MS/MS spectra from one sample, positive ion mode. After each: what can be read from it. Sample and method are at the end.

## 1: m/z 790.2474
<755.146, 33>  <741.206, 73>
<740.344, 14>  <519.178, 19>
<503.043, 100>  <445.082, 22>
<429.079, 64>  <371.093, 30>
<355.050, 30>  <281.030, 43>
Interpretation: Reads as siloxane background ion. This scan alone may not settle the call. Confidence 0.93. Elutes at 1029 s.

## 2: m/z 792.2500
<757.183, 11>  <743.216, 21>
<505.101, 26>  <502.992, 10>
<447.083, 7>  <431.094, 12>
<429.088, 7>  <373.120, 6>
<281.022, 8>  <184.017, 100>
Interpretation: Reads as siloxane background ion. This scan alone may not settle the call. Confidence 0.93. Elutes at 1030 s.

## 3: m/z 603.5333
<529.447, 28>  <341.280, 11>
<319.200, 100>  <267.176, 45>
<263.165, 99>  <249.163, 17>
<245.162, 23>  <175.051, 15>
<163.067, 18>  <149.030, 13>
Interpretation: Ion formula probably C39H71O4+. Much of the strong signal is not assigned to this ion. Elutes at 1034 s.

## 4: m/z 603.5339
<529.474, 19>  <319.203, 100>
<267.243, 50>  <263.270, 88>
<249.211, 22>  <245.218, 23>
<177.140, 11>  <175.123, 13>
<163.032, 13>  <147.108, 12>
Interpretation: Ion formula probably C39H71O4+. This scan alone may not settle the call. Much of the strong signal is not assigned to this ion. Elutes at 1043 s.

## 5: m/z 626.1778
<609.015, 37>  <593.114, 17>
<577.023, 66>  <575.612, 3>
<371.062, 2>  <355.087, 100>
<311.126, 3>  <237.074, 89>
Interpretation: Reads as siloxane background ion. This scan alone may not settle the call. Confidence 0.93. Elutes at 1046 s.

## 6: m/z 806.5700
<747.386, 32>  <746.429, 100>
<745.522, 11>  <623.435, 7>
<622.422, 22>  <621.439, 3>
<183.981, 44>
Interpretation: Ion formula probably C46H81NO8P+. This scan alone may not settle the call. Much of the strong signal is not assigned to this ion. Elutes at 1062 s.

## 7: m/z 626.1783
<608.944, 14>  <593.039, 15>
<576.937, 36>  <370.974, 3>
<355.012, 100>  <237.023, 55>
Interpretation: Reads as siloxane background ion. This scan alone may not settle the call. Confidence 0.93. Elutes at 1067 s.

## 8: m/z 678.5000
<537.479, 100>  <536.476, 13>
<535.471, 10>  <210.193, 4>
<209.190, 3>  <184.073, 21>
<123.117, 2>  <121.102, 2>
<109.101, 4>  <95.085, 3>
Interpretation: Ion formula probably C44H69ClNO2+. This scan alone may not settle the call. Elutes at 1078 s.

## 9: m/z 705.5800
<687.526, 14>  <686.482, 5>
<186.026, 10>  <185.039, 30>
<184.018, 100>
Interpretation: Ion formula probably C40H82O7P+. This scan alone may not settle the call. Much of the strong signal is not assigned to this ion. Elutes at 1090 s.

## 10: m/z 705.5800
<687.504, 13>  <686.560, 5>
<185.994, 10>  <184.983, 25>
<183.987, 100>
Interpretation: Ion formula probably C40H82O7P+. This scan alone may not settle the call. Much of the strong signal is not assigned to this ion. Elutes at 1099 s.

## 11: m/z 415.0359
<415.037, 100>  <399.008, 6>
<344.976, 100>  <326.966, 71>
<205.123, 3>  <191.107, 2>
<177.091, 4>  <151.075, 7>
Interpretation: Reads as inorganic or metal-containing ion. Confidence 0.80. Elutes at 1107 s.

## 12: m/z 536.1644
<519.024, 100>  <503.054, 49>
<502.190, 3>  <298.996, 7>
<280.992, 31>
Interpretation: Reads as siloxane background ion. This scan alone may not settle the call. Confidence 0.93. Elutes at 1112 s.

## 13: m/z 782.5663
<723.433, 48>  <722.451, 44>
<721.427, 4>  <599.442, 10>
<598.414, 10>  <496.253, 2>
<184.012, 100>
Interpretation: Ion formula probably C44H81NO8P+. Confidence 0.66. Elutes at 1131 s.
Annotated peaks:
  m/z 599.442 C34H64O6P+

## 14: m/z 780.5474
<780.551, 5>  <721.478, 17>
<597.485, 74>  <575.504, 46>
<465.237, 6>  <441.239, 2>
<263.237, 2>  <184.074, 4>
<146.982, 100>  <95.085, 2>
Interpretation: C42H80NNaO8P+; most likely C42H80NO8P as [M+Na]+. No structure assigned. Class: Glycerophospholipids. Confidence 0.83. Elutes at 1141 s.
Annotated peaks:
  m/z 146.982 C2H5NaO4P+
  m/z 465.237 C23H39NaO6P+
  m/z 575.504 C37H67O4+
  m/z 721.478 C39H71NaO8P+
  m/z 780.551 C42H80NNaO8P+ (precursor)

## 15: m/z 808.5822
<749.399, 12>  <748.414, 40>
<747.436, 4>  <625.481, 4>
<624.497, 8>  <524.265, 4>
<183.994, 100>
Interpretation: Ion formula probably C46H83NO8P+. This scan alone may not settle the call. Elutes at 1158 s.

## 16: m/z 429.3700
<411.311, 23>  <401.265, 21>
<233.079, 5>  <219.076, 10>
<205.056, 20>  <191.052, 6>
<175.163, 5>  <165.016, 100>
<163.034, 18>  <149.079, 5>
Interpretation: Composition C29H49O2+; not identified further. This scan alone may not settle the call. Much of the strong signal is not assigned to this ion. Elutes at 1183 s.

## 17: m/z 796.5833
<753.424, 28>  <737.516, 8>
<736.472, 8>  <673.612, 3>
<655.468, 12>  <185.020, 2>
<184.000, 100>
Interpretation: Ion formula probably C45H83NO8P+. Elutes at 1184 s.
Annotated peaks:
  m/z 184.000 C3H7NO6P+
  m/z 655.468 C37H68O7P+

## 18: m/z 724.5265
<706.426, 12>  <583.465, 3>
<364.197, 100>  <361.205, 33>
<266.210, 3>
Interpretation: Composition C41H75NO7P+; not identified further. This scan alone may not settle the call. Elutes at 1202 s.

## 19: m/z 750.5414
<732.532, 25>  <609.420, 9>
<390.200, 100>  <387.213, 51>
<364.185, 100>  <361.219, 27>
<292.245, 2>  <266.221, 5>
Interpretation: Composition C43H77NO7P+; not identified further. This scan alone may not settle the call. Elutes at 1210 s.

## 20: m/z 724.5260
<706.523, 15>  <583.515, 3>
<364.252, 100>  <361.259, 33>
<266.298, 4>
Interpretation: Composition C41H75NO7P+; not identified further. Class: Glycerophospholipids. This scan alone may not settle the call. Confidence 0.98. Elutes at 1212 s.

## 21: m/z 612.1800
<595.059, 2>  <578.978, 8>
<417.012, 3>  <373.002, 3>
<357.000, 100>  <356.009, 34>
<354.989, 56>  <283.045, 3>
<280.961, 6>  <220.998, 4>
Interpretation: Reads as siloxane background ion. This scan alone may not settle the call. Confidence 0.89. Elutes at 1219 s.

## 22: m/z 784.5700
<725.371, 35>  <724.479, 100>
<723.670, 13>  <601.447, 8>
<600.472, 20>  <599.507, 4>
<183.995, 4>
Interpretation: Ion formula probably C42H82NNaO8P+. What was isolated is the M+2 isotope of that ion. Elutes at 1228 s.

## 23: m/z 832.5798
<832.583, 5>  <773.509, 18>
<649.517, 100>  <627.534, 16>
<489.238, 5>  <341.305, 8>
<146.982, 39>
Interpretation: A weak lead: PC 38:4, C46H84NO8P, [M+Na]+. Confidence 0.50. Elutes at 1242 s.
Annotated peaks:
  m/z 146.982 C2H5NaO4P+
  m/z 341.305 C21H41O3+
  m/z 489.238 C25H39NaO6P+
  m/z 773.509 C43H75NaO8P+
  m/z 832.583 C46H84NNaO8P+ (precursor)

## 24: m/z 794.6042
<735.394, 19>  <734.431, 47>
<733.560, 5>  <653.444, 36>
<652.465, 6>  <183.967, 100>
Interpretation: Ion formula probably C46H85NO7P+. This scan alone may not settle the call. Much of the strong signal is not assigned to this ion. Elutes at 1242 s.

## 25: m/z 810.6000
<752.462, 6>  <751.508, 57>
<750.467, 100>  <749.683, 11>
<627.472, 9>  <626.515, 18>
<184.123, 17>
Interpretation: Ion formula probably C46H85NO8P+. Much of the strong signal is not assigned to this ion. Elutes at 1250 s.

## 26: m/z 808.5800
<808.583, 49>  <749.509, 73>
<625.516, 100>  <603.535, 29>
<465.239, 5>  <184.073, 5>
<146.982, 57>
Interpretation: Ion formula probably C44H84NNaO8P+. Class: Glycerophospholipids. Confidence 0.64. Elutes at 1254 s.
Annotated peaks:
  m/z 146.982 C2H5NaO4P+
  m/z 465.239 C23H39NaO6P+
  m/z 603.535 C39H71O4+
  m/z 749.509 C41H75NaO8P+
  m/z 808.583 C44H84NNaO8P+ (precursor)

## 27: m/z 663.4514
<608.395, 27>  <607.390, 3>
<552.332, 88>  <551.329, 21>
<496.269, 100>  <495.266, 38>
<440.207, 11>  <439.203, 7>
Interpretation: Likely Tris(2,4-di-tert-butylphenyl)phosphate, CC(C)(C)c1ccc(OP(=O)(Oc2ccc(C(C)(C)C)cc2C(C)(C)C)Oc2ccc(C(C)(C)C)cc2C(C)(C)C)c(C(C)(C)C)c1 (C42H63O4P, [M+H]+). Elutes at 1260 s.

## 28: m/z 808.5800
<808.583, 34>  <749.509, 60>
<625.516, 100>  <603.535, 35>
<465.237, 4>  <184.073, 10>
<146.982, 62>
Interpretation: Ion formula probably C44H84NNaO8P+. Class: Glycerophospholipids. Confidence 0.64. Elutes at 1262 s.
Annotated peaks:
  m/z 146.982 C2H5NaO4P+
  m/z 749.509 C41H75NaO8P+
  m/z 808.583 C44H84NNaO8P+ (precursor)

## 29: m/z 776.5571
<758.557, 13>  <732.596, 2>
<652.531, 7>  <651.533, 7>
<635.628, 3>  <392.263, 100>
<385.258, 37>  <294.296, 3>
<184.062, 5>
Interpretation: Ion formula probably C45H79NO7P+. This scan alone may not settle the call. Elutes at 1282 s.

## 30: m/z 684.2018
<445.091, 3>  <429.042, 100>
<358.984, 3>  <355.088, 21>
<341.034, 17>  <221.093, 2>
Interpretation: Reads as siloxane background ion. This scan alone may not settle the call. Confidence 0.93. Elutes at 1288 s.

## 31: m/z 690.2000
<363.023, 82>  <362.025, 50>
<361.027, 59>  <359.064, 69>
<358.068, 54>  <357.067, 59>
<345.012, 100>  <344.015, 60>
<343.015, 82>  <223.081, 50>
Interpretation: No confident match or formula. Elutes at 1294 s.

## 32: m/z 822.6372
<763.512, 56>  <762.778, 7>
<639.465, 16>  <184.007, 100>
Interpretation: C48H89NO7P+; most likely C48H88NO7P as [M+H]+. No structure assigned. This scan alone may not settle the call. Confidence 0.75. Elutes at 1300 s.
Annotated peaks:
  m/z 639.465 C36H66NO6P+•

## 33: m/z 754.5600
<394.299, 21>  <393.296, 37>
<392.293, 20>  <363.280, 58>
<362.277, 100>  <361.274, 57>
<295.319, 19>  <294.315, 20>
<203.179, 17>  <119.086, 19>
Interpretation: Low-mass fragments fit 119.086 C9H11+. Elutes at 1305 s.

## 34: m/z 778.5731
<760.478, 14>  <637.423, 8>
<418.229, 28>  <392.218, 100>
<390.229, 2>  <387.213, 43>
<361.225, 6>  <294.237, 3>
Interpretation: Composition C45H81NO7P+; not identified further. Class: Glycerophospholipids. This scan alone may not settle the call. Confidence 0.98. Elutes at 1308 s.
Annotated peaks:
  m/z 392.218 C18H35NO6P+
  m/z 637.423 C36H62O7P+

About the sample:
Species: Homo sapiens
Instrument: LTQ Velos ETD
Method: LC-MS/MS lipidomics, positive mode
Material: blood plasma
Clinical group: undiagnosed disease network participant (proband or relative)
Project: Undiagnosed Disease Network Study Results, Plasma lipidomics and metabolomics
